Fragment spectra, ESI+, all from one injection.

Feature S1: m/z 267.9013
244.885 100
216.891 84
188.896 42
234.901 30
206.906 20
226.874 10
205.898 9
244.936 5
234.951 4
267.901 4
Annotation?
Reads as inorganic or metal-containing ion. Retention time: 6.6 min.

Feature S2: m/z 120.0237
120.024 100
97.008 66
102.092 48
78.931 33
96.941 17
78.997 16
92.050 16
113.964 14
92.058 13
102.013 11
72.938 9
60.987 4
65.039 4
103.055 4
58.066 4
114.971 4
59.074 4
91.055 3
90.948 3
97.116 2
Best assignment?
Neutral losses: H2O to 102.013. Retention time: 6.6 min.

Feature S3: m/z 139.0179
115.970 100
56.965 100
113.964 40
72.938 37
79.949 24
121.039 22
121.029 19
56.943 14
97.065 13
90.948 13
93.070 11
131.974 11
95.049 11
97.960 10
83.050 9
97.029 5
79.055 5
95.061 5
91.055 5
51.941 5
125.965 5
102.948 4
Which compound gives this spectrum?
Reads as inorganic or metal-containing ion. This scan alone may not settle the call. Retention time: 6.6 min.

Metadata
Mass spectrometer: q-exactive plus
Sample: run type: standard
Dataset: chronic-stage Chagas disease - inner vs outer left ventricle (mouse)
